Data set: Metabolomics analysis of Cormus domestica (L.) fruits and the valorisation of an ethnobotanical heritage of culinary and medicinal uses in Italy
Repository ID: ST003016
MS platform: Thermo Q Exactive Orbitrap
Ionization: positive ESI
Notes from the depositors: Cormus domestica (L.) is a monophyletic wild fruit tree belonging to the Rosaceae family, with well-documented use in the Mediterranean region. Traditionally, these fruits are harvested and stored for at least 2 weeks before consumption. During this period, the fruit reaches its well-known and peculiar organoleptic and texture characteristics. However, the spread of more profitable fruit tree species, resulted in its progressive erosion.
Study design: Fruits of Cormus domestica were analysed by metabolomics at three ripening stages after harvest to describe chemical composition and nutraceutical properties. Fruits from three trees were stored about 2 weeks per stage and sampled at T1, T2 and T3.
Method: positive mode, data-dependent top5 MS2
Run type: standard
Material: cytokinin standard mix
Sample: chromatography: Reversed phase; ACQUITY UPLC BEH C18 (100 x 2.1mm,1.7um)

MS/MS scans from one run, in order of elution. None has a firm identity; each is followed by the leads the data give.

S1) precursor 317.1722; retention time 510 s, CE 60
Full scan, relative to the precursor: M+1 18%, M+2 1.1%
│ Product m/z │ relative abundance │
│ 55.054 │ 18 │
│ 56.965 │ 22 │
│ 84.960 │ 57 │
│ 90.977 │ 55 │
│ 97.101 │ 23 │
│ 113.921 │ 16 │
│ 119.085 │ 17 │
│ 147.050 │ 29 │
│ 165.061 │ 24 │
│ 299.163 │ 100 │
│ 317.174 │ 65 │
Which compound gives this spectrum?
Losses from the precursor: H2O to 299.163.

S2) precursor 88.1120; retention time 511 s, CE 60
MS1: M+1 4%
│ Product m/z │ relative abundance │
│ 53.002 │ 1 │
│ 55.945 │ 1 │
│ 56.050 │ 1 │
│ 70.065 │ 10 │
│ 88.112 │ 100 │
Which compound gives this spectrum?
Ion formula C5H14N+; adduct and structure open.

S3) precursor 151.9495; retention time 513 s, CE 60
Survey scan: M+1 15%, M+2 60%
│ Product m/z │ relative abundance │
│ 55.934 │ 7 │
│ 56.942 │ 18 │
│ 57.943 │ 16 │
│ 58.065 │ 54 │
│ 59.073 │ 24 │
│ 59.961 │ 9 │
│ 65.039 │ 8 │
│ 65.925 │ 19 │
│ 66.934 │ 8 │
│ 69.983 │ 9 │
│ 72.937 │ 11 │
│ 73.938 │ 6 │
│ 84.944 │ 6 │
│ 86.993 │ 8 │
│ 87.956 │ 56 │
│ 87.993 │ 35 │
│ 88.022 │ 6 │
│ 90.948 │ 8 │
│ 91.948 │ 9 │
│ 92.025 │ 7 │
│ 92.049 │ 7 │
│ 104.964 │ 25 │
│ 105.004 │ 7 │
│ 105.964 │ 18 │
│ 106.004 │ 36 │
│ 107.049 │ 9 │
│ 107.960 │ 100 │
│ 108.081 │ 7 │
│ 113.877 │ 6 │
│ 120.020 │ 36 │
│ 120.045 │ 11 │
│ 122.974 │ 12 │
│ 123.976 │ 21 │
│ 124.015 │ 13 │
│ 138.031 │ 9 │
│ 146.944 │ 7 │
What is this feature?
Losses from the precursor: CO2 to 107.960.

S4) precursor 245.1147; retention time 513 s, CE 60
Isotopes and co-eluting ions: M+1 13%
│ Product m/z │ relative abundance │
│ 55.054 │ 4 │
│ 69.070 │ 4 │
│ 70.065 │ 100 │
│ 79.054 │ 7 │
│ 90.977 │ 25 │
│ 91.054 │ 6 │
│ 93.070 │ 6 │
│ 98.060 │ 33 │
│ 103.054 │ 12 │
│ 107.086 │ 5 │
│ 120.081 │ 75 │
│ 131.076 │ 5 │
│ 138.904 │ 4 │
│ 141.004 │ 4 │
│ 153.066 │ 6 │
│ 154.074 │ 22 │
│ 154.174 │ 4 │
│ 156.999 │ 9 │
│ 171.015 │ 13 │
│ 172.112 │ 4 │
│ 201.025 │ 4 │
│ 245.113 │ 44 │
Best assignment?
Not annotated.

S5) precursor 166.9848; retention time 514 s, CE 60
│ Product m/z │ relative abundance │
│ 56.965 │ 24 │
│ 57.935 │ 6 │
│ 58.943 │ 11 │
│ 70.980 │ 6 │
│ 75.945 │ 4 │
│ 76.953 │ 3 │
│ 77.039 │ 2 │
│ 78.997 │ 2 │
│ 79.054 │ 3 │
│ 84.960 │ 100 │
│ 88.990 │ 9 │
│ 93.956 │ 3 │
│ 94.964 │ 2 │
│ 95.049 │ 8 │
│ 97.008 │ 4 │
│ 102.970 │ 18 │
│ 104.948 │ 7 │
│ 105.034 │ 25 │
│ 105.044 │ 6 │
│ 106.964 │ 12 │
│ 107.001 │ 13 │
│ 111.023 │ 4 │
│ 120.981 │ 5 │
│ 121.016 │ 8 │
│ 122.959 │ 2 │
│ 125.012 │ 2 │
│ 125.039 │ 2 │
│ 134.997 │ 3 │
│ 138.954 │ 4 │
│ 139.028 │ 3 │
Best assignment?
Reads as inorganic or metal-containing ion. The spectrum may be mixed.

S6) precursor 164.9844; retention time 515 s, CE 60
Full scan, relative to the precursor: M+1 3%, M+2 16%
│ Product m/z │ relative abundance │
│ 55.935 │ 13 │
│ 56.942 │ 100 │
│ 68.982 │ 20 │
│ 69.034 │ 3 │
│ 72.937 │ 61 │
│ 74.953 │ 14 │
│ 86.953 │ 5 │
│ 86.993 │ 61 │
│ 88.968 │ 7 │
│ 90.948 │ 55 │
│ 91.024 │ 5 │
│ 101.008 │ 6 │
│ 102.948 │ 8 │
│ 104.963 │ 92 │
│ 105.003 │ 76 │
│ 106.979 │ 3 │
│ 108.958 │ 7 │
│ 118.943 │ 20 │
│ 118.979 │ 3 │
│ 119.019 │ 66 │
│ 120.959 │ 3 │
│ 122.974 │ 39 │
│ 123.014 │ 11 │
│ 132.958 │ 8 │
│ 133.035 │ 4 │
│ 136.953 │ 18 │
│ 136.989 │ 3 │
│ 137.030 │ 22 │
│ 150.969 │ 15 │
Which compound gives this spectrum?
Reads as inorganic or metal-containing ion.

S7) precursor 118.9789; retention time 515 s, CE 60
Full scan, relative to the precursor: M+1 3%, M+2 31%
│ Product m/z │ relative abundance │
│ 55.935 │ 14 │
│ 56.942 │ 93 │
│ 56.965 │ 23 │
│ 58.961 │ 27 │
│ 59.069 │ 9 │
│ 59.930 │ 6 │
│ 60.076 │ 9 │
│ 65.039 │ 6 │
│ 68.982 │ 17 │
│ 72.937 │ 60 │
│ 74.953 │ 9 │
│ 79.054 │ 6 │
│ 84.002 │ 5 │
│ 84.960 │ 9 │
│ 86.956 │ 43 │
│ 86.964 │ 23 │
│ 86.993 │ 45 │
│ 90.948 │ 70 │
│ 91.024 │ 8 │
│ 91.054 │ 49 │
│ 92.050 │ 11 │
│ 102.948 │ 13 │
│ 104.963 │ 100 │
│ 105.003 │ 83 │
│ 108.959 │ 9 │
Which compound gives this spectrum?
Losses from the precursor: C2H4 to 90.948, C2H6O to 72.937.

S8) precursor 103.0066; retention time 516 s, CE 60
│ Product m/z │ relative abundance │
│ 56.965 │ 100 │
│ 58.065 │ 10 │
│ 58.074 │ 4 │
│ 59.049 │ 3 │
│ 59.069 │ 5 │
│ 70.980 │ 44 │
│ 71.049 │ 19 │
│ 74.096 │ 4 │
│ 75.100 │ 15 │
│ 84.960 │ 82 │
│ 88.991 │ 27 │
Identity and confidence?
Reads as inorganic or metal-containing ion. The spectrum may be mixed.

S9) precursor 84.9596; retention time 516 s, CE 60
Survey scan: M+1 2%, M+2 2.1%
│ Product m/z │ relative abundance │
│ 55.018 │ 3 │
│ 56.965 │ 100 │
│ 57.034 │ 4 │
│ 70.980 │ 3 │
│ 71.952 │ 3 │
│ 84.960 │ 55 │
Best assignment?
Reads as inorganic or metal-containing ion.

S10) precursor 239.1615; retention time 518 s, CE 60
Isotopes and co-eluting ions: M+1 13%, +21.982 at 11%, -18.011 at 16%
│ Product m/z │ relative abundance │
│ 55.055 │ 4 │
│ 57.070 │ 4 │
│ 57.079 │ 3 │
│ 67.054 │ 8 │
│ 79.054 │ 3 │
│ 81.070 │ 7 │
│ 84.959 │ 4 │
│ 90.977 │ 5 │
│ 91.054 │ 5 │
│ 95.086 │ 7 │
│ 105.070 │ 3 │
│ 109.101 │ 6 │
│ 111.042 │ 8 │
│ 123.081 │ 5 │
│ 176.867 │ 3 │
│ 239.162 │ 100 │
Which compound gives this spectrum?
C12H24NaO3+; most likely C12H24O3 as [M+Na]+. No structure assigned.
Annotated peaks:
55.055 C4H7+
57.070 C4H9+
67.054 C5H7+
79.054 C6H7+
81.070 C6H9+
91.054 C7H7+
95.086 C7H11+
105.070 C8H9+
109.101 C8H13+
111.042 C4H8NaO2+
123.081 C8H11O+
239.162 precursor

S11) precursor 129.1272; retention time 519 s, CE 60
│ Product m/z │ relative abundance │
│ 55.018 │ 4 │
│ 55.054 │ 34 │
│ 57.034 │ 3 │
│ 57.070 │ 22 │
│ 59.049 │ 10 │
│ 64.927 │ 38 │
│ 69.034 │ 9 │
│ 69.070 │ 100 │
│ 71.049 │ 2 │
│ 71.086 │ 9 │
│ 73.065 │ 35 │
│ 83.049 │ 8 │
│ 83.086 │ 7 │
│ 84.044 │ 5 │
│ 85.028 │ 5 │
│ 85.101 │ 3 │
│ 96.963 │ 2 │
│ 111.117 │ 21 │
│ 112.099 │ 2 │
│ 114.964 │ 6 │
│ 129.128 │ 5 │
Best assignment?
C8H17O+; most likely C8H16O as [M+H]+. No structure assigned. The spectrum may be mixed.
Annotated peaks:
55.054 C4H7+ loss of C4H10O
57.070 C4H9+ loss of C4H8O
59.049 C3H7O+ loss of C5H10
69.070 C5H9+ loss of C3H8O
71.086 C5H11+ loss of C3H6O
73.065 C4H9O+ loss of C4H8
83.086 C6H11+ loss of C2H6O
111.117 C8H15+ loss of H2O
129.128 precursor

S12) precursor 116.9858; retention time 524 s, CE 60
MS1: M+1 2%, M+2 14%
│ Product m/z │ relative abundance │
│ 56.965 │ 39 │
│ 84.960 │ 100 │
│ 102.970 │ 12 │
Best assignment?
Reads as inorganic or metal-containing ion.

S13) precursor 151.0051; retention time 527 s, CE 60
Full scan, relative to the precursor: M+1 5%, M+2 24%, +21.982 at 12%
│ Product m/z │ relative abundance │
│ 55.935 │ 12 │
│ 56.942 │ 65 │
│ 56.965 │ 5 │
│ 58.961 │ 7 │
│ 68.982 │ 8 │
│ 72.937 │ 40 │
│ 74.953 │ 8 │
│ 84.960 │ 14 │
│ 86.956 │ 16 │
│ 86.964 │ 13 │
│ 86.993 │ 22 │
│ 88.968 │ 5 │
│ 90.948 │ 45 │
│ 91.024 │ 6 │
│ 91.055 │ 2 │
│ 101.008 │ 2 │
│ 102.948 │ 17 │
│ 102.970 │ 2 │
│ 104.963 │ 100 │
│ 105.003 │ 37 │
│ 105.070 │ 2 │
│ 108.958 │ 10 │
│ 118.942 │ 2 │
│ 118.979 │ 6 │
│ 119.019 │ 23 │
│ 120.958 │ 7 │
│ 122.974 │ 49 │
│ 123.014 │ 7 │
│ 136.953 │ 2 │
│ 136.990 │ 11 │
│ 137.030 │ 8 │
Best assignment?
Reads as inorganic or metal-containing ion.

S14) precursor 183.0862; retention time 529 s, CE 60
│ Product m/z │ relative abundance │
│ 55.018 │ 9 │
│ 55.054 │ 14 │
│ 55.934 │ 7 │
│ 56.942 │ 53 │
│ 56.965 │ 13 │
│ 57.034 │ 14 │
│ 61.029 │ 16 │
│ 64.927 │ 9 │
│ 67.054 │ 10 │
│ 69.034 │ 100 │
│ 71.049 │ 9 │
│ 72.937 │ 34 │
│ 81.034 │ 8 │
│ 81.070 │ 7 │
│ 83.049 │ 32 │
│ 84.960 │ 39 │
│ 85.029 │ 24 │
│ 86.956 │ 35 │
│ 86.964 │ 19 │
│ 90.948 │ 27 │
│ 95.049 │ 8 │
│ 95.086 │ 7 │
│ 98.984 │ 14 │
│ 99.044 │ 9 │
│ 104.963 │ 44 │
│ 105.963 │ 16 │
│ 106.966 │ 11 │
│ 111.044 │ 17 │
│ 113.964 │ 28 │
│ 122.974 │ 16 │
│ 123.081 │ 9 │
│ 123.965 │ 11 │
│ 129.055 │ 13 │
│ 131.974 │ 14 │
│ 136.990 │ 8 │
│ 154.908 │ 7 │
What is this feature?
[M+H]+ of C6H14O6; a weak lead is Mannitol, OCC(O)C(O)C(O)C(O)CO or something close to it. Some main peaks are unassigned, so the spectrum may be mixed. The spectrum may be mixed.

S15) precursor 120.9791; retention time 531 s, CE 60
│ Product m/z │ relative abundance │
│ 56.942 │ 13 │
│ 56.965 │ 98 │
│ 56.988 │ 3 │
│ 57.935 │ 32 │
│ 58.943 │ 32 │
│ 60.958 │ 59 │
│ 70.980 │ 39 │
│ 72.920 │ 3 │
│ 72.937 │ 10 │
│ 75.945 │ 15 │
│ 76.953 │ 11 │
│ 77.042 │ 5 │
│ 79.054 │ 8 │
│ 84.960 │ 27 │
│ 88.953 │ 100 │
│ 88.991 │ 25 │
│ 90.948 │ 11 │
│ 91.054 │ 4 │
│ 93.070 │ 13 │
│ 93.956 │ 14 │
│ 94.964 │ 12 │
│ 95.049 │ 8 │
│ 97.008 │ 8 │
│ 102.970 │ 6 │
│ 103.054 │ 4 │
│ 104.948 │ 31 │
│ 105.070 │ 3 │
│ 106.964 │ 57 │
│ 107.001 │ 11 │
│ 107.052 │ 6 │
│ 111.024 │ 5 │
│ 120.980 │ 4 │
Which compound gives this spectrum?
Reads as inorganic or metal-containing ion. The spectrum may be mixed.

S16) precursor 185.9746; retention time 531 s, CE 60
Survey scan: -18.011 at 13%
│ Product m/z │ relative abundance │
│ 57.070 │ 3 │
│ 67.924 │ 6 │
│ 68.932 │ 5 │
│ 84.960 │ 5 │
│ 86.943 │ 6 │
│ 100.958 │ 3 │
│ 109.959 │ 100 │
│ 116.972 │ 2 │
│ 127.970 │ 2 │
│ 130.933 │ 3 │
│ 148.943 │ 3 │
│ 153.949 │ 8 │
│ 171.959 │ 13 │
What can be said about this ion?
Reads as inorganic or metal-containing ion.
